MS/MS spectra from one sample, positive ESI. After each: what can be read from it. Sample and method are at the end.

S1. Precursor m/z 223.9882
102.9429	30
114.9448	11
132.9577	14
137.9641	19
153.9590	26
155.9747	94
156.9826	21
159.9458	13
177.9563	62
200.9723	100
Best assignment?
Reads as inorganic or metal-containing ion. (p = 0.80). tR 26.3 min.

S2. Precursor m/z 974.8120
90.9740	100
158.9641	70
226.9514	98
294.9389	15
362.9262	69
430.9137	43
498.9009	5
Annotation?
Likely salt cluster ion: C14H10O24F6Na13+. (p = 0.88). tR 26.0 min.

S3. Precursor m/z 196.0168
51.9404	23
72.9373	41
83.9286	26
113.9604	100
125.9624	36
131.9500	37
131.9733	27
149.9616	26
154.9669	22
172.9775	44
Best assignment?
Reads as inorganic or metal-containing ion. (p = 0.80). tR 26.1 min.

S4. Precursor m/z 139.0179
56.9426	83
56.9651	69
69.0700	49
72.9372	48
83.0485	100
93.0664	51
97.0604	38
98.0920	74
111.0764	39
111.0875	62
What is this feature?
No confident match or formula. tR 26.3 min.

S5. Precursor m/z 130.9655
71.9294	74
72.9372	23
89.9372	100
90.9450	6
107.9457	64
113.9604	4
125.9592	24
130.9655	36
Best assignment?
Reads as inorganic or metal-containing ion. (p = 0.80). tR 26.4 min.

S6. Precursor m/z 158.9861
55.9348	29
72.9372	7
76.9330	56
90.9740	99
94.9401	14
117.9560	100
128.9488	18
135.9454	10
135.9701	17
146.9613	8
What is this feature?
Reads as inorganic or metal-containing ion. (p = 0.80). tR 26.1 min.

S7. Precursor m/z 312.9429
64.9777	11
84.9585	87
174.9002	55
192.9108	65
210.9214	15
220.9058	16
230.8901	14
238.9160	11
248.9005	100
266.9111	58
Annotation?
Reads as inorganic or metal-containing ion. (p = 0.80). tR 26.2 min.

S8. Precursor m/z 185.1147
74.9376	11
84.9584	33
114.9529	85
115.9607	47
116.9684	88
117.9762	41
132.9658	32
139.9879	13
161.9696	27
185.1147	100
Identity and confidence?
Reads as inorganic or metal-containing ion. (p = 0.80). tR 26.3 min.

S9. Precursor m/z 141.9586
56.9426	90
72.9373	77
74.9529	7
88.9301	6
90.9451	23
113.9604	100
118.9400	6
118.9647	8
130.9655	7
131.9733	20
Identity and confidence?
Reads as inorganic or metal-containing ion. (p = 0.80). tR 26.3 min.

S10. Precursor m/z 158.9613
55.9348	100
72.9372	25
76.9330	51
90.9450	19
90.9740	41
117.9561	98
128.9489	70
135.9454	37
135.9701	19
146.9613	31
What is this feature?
Reads as inorganic or metal-containing ion. (p = 0.80). tR 26.2 min.

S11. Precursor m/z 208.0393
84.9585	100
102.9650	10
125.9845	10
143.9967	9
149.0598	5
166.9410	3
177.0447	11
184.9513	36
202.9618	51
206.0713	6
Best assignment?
Reads as inorganic or metal-containing ion. (p = 0.80). tR 26.2 min.

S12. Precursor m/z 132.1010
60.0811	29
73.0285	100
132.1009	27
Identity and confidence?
C6H14NO2+; most likely C6H13NO2 as [M+H]+. No structure assigned. (p = 0.77). tR 25.9 min.
Annotated peaks: 60.0811 C3H10N+; 73.0285 C3H5O2+; 132.1009 C6H14NO2+ (precursor)

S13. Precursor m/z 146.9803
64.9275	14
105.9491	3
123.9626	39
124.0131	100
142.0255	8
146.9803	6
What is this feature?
Reads as inorganic or metal-containing ion. A better scan would help confirm this. (p = 0.78). tR 26.1 min.

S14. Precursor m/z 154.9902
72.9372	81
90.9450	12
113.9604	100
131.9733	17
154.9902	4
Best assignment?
Reads as inorganic or metal-containing ion. (p = 0.80). tR 26.1 min.

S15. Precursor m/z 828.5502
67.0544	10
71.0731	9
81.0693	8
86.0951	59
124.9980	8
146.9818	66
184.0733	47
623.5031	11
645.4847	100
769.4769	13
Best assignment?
C46H80NNaO8P+; most likely C46H80NO8P as [M+Na]+. No structure assigned. (p = 0.84). tR 26.0 min.
Annotated peaks: 67.0544 C5H7+; 81.0693 C6H9+; 86.0951 C5H12N+; 146.9818 C2H5NaO4P+; 623.5031 C44H65NO+•; 645.4847 C43H65O4+

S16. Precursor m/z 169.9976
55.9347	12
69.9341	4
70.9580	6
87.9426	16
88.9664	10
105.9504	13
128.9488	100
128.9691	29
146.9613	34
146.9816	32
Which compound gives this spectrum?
Reads as inorganic or metal-containing ion. (p = 0.80). tR 26.4 min.

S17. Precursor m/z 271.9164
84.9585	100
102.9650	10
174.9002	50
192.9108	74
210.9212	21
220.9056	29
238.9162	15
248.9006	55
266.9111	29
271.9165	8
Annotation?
Reads as inorganic or metal-containing ion. (p = 0.80). tR 26.2 min.

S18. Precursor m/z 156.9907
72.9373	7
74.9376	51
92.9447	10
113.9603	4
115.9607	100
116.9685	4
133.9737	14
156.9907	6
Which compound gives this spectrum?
Reads as inorganic or metal-containing ion. (p = 0.80). tR 26.1 min.

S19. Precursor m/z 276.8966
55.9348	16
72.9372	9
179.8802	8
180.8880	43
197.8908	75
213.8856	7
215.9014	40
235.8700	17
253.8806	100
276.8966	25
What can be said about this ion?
Reads as inorganic or metal-containing ion. (p = 0.80). tR 26.3 min.

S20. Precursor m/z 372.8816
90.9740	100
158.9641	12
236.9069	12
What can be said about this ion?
Reads as inorganic or metal-containing ion. (p = 0.80). tR 26.0 min.

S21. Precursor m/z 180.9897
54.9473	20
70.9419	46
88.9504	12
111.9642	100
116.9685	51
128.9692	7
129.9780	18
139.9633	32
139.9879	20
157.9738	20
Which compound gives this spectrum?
Reads as inorganic or metal-containing ion. (p = 0.80). tR 26.1 min.

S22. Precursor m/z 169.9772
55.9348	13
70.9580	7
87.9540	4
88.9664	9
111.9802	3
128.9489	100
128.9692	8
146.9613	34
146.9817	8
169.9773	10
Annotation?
Reads as inorganic or metal-containing ion. (p = 0.80). tR 26.1 min.

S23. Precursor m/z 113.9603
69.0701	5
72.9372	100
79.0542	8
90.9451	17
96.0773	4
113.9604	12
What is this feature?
Reads as inorganic or metal-containing ion. (p = 0.80). tR 26.3 min.

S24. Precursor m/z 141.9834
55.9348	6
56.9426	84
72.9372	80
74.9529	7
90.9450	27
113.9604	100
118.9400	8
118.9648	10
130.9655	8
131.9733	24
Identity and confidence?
Reads as inorganic or metal-containing ion. (p = 0.80). tR 26.2 min.

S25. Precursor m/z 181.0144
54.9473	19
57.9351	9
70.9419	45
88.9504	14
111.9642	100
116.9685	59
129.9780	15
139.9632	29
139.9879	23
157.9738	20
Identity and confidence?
Reads as inorganic or metal-containing ion. (p = 0.80). tR 26.1 min.

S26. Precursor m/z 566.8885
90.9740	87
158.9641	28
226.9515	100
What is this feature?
Reads as inorganic or metal-containing ion. (p = 0.80). tR 26.0 min.

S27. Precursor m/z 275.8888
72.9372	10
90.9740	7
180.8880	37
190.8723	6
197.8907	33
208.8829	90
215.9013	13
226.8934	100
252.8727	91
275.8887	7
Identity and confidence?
Reads as inorganic or metal-containing ion. (p = 0.80). tR 26.4 min.

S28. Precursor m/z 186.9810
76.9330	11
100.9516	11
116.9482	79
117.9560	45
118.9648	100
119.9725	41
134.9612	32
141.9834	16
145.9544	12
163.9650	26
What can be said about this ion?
Reads as inorganic or metal-containing ion. (p = 0.80). tR 26.1 min.

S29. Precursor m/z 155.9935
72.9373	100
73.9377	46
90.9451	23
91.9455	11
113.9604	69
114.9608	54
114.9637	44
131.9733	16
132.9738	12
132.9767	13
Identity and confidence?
Reads as inorganic or metal-containing ion. (p = 0.80). tR 26.1 min.

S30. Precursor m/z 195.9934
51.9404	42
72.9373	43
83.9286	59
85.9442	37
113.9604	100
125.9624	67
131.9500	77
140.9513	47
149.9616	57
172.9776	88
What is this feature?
Reads as inorganic or metal-containing ion. (p = 0.80). tR 26.2 min.

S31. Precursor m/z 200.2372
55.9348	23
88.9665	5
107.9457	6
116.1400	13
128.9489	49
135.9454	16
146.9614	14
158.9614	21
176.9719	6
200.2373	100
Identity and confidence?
Reads as inorganic or metal-containing ion. A better scan would help confirm this. (p = 0.78). tR 26.2 min.

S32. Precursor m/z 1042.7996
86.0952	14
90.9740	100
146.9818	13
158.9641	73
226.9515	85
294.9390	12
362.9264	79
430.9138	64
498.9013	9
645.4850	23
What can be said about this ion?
Likely salt cluster ion: C15H11O26F6Na14+. (p = 0.90). tR 26.0 min.

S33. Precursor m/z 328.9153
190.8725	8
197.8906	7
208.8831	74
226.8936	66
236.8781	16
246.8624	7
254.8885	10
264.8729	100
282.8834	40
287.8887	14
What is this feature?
Reads as inorganic or metal-containing ion. (p = 0.80). tR 26.1 min.

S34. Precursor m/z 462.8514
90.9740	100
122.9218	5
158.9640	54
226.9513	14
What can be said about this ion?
Likely salt cluster ion: C4H8O10Cl2Na6K+. (p = 0.87). tR 26.0 min.

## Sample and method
Organism: Caenorhabditis elegans
Acquired on: Q Exactive HF
Study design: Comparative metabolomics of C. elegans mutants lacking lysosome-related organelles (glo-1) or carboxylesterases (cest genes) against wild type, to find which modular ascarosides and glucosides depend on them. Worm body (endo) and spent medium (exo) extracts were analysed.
Method: positive ion mode
Genotype: cest-33 mutant
Material: worm body (endo-metabolome)
Project: Modular metabolite assembly in C. elegans depends on carboxylesterases and formation of lysosome-related organelles
